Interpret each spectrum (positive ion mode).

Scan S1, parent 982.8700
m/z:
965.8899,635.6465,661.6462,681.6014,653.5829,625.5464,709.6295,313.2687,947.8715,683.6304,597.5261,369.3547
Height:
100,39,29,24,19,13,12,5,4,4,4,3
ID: Ion formula probably C63H116NO6+. tR 71.6 min.
Assigned peaks: 635.6465: C46H83+; 653.5829: C44H77O3+; 661.6462: C44H85O3+; 681.6014: C45H79NO3+•; 709.6295: C44H85O6+

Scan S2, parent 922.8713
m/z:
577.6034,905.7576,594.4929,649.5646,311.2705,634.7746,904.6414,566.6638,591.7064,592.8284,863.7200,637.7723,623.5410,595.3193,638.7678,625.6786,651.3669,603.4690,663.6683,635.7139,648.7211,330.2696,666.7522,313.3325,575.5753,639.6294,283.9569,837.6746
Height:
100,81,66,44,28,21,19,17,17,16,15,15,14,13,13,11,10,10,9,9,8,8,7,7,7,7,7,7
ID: Ion formula probably C58H116NO6+. tR 71.6 min.

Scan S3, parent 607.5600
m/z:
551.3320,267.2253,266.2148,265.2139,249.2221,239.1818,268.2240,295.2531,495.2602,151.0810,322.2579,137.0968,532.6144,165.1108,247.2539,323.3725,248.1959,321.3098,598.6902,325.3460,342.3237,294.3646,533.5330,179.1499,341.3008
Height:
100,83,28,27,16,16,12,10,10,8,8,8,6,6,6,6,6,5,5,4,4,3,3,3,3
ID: The ion is C39H75O4+. A better scan would help confirm this. tR 71.9 min.

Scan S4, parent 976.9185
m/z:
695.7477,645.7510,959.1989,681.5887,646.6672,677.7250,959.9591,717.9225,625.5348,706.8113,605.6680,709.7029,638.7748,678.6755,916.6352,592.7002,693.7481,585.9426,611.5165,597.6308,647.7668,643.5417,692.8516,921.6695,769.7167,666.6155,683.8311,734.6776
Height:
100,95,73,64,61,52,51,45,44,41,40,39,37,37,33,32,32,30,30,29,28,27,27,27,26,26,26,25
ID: Ion formula probably C62H122NO6+. tR 71.9 min.

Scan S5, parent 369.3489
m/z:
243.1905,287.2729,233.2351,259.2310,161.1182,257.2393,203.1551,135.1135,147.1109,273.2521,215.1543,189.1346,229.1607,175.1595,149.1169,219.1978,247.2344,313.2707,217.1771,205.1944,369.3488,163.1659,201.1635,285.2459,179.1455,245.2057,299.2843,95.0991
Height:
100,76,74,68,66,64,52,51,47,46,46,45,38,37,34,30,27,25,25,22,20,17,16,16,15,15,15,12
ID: The ion is C27H45+. A better scan would help confirm this. Some main peaks are unassigned, so the spectrum may be mixed. tR 72.0 min.

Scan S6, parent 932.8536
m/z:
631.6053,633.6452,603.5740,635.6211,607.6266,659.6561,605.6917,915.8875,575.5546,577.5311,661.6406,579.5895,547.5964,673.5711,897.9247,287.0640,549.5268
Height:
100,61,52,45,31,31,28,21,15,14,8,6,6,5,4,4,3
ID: Ion formula probably C59H114NO6+. A better scan would help confirm this. tR 72.2 min.

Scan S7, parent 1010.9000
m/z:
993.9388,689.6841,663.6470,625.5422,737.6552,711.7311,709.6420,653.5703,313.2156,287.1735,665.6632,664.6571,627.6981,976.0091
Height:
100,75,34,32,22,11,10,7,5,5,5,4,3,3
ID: Ion formula probably C65H120NO6+. A better scan would help confirm this. tR 72.6 min.

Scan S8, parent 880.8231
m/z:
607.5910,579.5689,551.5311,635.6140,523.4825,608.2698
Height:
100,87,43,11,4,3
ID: Ion formula probably C55H110NO6+. tR 72.7 min.

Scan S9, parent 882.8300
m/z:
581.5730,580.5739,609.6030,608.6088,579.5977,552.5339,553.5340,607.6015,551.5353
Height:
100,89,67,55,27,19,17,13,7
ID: Ion formula probably C55H110NO6+. What was isolated is the M+2 isotope of that ion. tR 73.0 min.

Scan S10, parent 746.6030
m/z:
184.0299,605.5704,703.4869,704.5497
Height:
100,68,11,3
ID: Formula candidates: C49H80NO4+, score 0.22. tR 73.4 min.

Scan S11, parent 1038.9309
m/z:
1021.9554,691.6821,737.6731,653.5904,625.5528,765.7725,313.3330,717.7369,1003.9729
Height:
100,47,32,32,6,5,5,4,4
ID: The ion is C67H124NO6+. A better scan would help confirm this. tR 73.9 min.

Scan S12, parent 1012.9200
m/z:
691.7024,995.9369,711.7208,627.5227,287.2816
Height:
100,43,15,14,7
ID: Ion formula probably C65H122NO6+. A better scan would help confirm this. tR 74.0 min.

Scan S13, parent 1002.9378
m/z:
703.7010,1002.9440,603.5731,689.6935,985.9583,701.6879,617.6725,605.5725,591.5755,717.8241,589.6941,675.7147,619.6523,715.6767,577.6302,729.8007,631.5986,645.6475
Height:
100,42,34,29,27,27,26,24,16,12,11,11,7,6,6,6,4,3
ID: Ion formula probably C64H124NO6+. A better scan would help confirm this. tR 74.2 min.

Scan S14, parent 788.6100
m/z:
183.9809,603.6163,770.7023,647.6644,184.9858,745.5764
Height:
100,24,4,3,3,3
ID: Ion formula probably C44H87NO8P+. tR 74.4 min.

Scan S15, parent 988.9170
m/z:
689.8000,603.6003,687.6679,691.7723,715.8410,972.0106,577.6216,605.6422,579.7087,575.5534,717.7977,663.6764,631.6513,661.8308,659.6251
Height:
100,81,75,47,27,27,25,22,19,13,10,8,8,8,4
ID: Ion formula probably C63H122NO6+. tR 74.6 min.

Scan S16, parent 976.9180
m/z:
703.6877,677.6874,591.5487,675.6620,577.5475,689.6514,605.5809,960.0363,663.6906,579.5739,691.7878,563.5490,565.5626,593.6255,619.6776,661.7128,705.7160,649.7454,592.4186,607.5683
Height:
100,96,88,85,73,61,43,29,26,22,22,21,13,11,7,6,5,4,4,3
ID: Ion formula probably C62H122NO6+. tR 74.7 min.

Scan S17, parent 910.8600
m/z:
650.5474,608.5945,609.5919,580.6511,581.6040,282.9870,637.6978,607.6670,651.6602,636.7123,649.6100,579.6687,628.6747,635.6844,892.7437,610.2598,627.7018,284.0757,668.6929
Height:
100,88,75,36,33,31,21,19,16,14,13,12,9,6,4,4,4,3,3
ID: Ion formula probably C57H114NO6+. What was isolated is the M+2 isotope of that ion. tR 75.0 min.

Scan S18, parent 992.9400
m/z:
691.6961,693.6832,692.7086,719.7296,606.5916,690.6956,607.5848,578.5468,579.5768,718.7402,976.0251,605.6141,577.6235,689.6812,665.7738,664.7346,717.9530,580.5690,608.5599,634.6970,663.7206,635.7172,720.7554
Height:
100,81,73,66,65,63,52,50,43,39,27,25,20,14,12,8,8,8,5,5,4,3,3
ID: The ion is C63H124NO6+. What was isolated is the M+2 isotope of that ion. tR 75.1 min.

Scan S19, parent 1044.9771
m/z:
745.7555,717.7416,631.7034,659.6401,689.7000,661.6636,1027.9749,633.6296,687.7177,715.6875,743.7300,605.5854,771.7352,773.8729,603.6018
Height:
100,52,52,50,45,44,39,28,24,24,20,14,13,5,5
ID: Ion formula probably C67H130NO6+. A better scan would help confirm this. tR 75.7 min.

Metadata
Source: Homo sapiens
MS platform: LTQ Orbitrap Velos
Preparation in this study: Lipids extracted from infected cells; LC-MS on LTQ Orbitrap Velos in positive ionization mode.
Dose: MOI 5
Method: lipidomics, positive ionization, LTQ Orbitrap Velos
Material: cells
Treatment: mock infection
Time: 0 h post-infection
Strain: 2B4
Project: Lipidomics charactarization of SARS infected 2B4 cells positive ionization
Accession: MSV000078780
